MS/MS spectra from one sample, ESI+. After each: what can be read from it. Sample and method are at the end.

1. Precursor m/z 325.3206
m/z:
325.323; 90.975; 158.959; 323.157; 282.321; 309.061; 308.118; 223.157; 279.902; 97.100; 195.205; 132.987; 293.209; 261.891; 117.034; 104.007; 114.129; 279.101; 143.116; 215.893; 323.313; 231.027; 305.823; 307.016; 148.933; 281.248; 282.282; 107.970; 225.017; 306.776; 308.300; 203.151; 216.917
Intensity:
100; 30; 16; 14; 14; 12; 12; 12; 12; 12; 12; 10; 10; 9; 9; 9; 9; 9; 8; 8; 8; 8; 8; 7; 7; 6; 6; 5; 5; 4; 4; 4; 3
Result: By mass alone: 114.129 C7H16N+, 97.100 C7H13+. Formula: undetermined. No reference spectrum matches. It comes off at 9.7 min.

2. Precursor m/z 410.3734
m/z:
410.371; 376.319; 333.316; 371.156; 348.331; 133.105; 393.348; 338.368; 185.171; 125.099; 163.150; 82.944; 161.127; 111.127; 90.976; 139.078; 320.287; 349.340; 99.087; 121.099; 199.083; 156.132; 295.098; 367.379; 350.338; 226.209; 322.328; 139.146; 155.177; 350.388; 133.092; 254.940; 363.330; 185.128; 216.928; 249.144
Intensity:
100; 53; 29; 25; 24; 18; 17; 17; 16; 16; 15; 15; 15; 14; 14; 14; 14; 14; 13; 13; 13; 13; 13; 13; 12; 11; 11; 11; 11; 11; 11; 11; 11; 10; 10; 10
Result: Neutral losses: NH3 to 393.348. By mass alone: 163.150 C12H19+. Formula: undetermined. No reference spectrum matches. It comes off at 9.8 min.

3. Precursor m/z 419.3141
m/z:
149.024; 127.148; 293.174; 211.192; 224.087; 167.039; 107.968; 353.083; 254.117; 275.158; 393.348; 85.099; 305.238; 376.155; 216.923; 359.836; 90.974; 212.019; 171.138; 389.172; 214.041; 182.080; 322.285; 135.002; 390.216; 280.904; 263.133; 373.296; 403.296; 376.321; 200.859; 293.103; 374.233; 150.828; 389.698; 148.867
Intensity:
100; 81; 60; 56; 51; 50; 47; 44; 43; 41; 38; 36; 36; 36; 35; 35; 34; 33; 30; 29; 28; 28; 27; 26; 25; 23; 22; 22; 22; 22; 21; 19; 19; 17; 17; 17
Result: Tentative composition C26H43O4+. A better scan would help confirm this. Some main peaks are unassigned, so the spectrum may be mixed. It comes off at 8.9 min.

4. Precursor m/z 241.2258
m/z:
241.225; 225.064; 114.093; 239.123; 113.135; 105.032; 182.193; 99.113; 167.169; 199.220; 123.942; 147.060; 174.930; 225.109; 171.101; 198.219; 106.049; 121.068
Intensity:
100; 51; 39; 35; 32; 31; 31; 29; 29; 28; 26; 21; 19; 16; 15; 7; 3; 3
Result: Neutral losses: HNCO to 198.219. Formula: undetermined. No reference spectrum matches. It comes off at 9.1 min.

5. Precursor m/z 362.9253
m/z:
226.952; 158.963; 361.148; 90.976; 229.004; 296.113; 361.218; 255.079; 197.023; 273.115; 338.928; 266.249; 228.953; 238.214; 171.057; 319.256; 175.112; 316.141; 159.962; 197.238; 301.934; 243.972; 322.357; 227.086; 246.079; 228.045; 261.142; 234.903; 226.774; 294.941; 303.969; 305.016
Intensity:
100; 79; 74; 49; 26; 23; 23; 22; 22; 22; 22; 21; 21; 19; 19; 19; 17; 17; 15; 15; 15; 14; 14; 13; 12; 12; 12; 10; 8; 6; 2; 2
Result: Likely inorganic or metal-containing ion. A better scan would help confirm this. It comes off at 9.8 min.

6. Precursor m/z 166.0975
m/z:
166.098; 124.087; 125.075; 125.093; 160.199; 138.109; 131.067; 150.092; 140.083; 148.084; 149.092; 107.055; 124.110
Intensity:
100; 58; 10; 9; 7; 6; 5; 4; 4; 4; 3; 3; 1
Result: Ion C8H12N3O+, likely [M+H]+ of C8H11N3O; structure open. A better scan would help confirm this. It comes off at 9.2 min.
Candidates for C8H11N3O [M+H]+, with the chance of each: 0.06 N-(2,5-dimethylpyrimidin-4-yl)acetamide, CC(=O)Nc1nc(C)ncc1C (in silico); 0.03 CC(=O)Nc1cnc(C)nc1C (in silico); 0.03 CC(=O)Nc1nc(C)cnc1C (in silico); 0.88 not listed
Fragment ions: 166.098: C8H12N3O+ precursor; 140.083: C6H10N3O+; 124.087: C6H10N3+

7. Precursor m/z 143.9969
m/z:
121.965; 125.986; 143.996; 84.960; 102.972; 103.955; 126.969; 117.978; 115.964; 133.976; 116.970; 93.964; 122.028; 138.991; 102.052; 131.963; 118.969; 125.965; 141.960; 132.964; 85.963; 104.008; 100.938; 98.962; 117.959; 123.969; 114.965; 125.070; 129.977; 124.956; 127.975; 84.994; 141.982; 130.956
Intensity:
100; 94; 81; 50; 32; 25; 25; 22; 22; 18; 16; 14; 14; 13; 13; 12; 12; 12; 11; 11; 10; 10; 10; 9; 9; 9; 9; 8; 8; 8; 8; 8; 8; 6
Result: Likely inorganic or metal-containing ion. A better scan would help confirm this. It comes off at 10.0 min.

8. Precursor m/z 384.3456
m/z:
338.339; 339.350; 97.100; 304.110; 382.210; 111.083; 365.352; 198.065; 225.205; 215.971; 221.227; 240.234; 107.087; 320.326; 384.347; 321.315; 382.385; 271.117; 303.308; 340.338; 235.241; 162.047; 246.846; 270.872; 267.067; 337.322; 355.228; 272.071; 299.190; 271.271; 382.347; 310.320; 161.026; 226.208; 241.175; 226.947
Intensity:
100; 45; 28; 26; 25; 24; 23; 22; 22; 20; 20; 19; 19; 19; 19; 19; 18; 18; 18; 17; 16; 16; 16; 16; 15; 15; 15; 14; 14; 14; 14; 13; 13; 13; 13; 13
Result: Tentative composition C23H46NO3+. A better scan would help confirm this. It comes off at 9.2 min.

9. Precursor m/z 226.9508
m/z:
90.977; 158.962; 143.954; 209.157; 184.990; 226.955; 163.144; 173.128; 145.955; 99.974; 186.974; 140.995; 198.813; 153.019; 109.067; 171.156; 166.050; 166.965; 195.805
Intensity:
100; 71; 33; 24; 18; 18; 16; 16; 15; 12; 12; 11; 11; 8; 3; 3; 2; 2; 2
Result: Likely inorganic or metal-containing ion. A better scan would help confirm this. It comes off at 8.9 min.

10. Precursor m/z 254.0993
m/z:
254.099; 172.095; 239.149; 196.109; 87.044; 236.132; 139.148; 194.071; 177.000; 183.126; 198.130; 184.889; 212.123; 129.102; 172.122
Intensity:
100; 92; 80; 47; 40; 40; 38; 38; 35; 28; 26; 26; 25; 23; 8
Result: By mass alone: 87.044 C4H7O2+. Formula: undetermined. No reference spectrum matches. It comes off at 9.5 min.

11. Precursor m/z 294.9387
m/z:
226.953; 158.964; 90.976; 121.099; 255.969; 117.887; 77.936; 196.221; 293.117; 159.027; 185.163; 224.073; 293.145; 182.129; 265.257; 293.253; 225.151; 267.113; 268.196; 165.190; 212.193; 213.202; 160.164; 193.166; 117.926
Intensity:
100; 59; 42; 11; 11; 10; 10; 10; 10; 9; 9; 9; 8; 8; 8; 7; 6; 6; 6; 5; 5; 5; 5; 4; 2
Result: Likely inorganic or metal-containing ion. It comes off at 9.9 min.

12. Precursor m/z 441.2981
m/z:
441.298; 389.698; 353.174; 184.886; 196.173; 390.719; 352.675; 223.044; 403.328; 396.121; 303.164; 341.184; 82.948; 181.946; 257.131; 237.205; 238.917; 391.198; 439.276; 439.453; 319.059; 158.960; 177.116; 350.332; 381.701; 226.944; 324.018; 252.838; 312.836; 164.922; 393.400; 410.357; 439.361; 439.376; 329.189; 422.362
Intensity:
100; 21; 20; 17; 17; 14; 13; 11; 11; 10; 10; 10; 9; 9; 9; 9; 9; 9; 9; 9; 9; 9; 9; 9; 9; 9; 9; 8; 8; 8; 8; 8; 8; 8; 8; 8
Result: Tentative composition C26H42NaO4+. Another ion of the same compound would help confirm this. Some main peaks are unassigned, so the spectrum may be mixed. It comes off at 8.9 min.

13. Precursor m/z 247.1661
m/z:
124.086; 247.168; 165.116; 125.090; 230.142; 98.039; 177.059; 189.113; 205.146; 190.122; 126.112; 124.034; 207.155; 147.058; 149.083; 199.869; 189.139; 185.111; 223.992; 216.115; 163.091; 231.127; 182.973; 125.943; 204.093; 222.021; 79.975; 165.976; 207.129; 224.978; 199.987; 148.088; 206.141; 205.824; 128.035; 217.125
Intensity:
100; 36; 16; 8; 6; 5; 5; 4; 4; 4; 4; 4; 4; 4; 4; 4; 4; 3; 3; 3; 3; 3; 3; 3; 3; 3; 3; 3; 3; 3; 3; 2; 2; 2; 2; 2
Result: Tentative composition C11H23N2O4+. Some main peaks are unassigned, so the spectrum may be mixed. It comes off at 10.0 min.

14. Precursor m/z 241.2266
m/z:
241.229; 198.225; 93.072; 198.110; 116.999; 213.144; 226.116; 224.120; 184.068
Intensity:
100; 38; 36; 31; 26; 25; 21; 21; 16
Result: Tentative composition C14H29N2O+. A better scan would help confirm this. It comes off at 9.5 min.

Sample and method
Source: Pan troglodytes
Instrument: maXis
Preparation in this study: Skin swabs extracted; C18 reversed-phase LC-MS/MS, positive mode, maXis qTOF.
Material: skin swab
Method: C18 reversed-phase, positive mode, maXis
Data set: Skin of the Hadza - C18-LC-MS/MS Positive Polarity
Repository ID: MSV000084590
